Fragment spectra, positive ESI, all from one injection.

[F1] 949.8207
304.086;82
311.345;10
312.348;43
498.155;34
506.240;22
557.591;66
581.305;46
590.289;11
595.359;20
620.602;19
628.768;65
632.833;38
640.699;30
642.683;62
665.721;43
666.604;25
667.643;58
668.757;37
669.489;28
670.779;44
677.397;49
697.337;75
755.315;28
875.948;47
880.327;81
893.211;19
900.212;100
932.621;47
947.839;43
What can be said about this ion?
Best ion formula, uncertain: C62H109O6+. This scan alone may not settle the call. Observed at 71.3 min.

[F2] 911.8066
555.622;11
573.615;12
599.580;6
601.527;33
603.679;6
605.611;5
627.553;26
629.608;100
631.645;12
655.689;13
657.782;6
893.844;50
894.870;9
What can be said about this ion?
Ion C59H107O6+, likely [M+H]+ of C59H106O6; structure open. Observed at 71.4 min.

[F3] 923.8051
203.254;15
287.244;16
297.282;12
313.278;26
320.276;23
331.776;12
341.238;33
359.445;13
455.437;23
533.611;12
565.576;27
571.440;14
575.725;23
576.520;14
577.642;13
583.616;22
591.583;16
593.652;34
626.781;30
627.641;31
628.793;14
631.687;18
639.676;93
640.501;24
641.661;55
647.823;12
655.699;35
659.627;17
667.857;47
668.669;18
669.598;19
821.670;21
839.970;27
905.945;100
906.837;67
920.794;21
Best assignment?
Best ion formula, uncertain: C60H107O6+. This scan alone may not settle the call. Observed at 71.4 min.

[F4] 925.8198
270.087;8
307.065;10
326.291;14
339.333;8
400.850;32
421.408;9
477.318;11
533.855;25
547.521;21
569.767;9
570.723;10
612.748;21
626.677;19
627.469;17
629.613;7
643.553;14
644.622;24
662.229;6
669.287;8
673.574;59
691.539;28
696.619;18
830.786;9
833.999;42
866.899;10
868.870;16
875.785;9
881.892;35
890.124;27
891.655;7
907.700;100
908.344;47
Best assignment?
Best ion formula, uncertain: C60H109O6+. This scan alone may not settle the call. Observed at 71.5 min.

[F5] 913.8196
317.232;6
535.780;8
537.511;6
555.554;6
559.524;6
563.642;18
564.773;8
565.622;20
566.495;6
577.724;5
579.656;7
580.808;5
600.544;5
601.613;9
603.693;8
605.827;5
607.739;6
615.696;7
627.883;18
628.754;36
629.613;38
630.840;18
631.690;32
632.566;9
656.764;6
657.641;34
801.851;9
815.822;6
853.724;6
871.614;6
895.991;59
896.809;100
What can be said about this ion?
Best ion formula, uncertain: C54H109N2O8+. This scan alone may not settle the call. Observed at 71.6 min.

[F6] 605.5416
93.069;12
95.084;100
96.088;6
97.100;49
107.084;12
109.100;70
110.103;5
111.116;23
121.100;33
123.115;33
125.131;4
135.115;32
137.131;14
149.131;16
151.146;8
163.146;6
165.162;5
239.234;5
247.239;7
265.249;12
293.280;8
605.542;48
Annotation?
Best ion formula, uncertain: C39H71O4+. What was isolated is the M+2 isotope of that ion. Observed at 71.8 min.

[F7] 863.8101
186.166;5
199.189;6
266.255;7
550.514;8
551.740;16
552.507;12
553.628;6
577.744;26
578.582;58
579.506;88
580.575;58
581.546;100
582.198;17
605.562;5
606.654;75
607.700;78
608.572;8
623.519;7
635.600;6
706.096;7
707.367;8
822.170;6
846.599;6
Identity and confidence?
Best ion formula, uncertain: C55H107O6+. This scan alone may not settle the call. Observed at 71.9 min.

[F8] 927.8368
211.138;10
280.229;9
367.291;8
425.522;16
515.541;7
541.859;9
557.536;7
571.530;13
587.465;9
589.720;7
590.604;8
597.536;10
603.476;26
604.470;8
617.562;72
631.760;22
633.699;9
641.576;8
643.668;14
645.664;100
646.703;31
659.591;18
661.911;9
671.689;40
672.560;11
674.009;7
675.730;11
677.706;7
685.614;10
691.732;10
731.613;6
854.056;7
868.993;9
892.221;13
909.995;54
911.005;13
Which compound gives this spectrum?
Best ion formula, uncertain: C60H111O6+. Much of the strong signal is not assigned to this ion. Observed at 72.1 min.

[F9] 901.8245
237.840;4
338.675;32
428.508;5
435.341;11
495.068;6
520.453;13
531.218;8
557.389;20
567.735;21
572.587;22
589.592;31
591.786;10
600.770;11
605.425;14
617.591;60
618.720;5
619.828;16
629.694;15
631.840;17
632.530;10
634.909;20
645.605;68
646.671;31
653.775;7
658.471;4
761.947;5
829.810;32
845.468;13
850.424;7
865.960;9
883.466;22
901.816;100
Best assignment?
Best ion formula, uncertain: C58H109O6+. This scan alone may not settle the call. Observed at 72.1 min.

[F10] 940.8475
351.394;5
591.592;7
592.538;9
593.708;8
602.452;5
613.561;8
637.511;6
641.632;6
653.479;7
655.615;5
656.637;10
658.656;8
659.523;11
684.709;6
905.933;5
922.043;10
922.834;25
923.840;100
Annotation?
A weak lead: Cer 64:10;O2, C64H109NO3, [M+H]+. Observed at 72.1 min.
Assigned peaks: 923.840: C64H109NO2+•; 922.834: C64H108NO2+ (loss of H2O); 656.637: C44H82NO2+; 655.615: C48H79+

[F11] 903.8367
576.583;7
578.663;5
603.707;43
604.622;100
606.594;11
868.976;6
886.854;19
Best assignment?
Best ion formula, uncertain: C58H111O6+. This scan alone may not settle the call. Much of the strong signal is not assigned to this ion. Observed at 72.2 min.

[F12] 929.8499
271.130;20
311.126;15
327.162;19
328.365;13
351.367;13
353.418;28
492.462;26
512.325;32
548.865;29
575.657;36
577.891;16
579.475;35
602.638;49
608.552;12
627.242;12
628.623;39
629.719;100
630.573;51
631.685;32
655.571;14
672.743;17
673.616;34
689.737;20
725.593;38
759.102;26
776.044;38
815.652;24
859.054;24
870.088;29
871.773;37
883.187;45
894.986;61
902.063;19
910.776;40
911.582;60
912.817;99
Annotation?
Best ion formula, uncertain: C60H113O6+. This scan alone may not settle the call. Observed at 72.3 min.

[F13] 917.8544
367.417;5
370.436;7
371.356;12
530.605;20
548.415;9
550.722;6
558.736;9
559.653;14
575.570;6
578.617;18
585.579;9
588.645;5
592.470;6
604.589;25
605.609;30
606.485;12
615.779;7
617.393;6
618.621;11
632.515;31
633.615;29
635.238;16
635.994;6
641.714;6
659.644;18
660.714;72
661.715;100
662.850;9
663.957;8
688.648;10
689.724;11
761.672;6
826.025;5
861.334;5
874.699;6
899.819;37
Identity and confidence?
Best ion formula, uncertain: C59H113O6+. This scan alone may not settle the call. Observed at 72.6 min.

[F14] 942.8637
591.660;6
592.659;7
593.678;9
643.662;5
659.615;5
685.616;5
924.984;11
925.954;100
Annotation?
Best ion formula, uncertain: C57H114NO8+. What was isolated is the M+2 isotope of that ion. Observed at 72.6 min.

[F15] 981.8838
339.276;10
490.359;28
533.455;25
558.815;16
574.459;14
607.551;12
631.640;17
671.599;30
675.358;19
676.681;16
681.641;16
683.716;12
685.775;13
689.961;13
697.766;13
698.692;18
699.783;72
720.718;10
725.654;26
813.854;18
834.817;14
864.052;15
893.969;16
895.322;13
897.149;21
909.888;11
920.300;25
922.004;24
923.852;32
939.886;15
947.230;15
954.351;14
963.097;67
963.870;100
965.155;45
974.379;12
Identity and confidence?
Best ion formula, uncertain: C64H117O6+. Observed at 72.7 min.

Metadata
Species: Homo sapiens
Acquired on: LTQ Orbitrap Velos
Study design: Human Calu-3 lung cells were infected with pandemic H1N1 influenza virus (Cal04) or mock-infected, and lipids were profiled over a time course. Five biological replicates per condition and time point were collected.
Treatment: mock infection
Material: cultured lung cells, lipid extract
Strain: Calu-3
Extract: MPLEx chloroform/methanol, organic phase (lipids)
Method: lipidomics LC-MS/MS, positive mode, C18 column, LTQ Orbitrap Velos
Time: 24 h
Dataset: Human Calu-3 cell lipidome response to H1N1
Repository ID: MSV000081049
